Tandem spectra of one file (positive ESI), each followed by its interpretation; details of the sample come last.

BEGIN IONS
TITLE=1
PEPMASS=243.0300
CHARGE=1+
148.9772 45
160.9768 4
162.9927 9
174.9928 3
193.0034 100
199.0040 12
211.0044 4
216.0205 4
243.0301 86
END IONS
Reads as metal adduct ion. Eluted at 10.3 min.

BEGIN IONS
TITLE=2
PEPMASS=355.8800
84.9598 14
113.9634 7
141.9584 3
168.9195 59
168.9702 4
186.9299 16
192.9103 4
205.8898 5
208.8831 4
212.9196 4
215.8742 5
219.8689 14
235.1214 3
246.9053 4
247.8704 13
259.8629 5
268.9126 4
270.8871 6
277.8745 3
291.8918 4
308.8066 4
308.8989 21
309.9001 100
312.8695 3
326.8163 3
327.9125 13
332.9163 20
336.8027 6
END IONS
Reads as inorganic or metal-containing ion. Eluted at 13.1 min.

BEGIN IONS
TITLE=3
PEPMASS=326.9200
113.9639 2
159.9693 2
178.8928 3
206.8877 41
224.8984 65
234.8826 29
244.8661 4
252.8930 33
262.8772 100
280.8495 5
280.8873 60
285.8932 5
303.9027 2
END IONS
Reads as inorganic or metal-containing ion. Eluted at 13.2 min.

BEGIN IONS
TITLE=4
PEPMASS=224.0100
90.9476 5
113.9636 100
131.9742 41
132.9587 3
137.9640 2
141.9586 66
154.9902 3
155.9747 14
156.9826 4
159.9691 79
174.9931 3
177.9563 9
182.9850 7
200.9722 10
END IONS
Reads as inorganic or metal-containing ion. Eluted at 13.2 min.

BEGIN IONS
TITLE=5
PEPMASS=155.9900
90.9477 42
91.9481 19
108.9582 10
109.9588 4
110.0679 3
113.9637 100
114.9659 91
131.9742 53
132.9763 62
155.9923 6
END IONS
Reads as inorganic or metal-containing ion. Eluted at 13.2 min.

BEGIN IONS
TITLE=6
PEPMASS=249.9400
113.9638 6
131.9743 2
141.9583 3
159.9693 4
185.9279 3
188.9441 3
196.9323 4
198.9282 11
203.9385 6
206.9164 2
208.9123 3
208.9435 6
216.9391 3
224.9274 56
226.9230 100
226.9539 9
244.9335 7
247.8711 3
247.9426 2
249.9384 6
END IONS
Reads as inorganic or metal-containing ion. Eluted at 13.2 min.

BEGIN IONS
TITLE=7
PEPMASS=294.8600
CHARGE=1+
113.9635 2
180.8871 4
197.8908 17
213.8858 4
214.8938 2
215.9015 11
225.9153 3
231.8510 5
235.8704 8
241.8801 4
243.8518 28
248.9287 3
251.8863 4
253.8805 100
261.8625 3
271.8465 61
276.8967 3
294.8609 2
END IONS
Reads as inorganic or metal-containing ion. Eluted at 13.3 min.

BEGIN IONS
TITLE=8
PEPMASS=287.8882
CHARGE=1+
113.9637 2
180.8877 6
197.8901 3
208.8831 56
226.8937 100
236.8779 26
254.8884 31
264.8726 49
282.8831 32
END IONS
Reads as inorganic or metal-containing ion. Eluted at 13.8 min.

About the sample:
Source given for the study: environmental samples
MS platform: Q Exactive
Preparation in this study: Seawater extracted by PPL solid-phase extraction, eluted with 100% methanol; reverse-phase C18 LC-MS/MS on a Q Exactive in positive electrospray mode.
Sample metadata: material: seawater dissolved organic matter; extract: PPL solid-phase extraction, methanol elution; method: C18 reverse phase, positive ESI, Q Exactive
Data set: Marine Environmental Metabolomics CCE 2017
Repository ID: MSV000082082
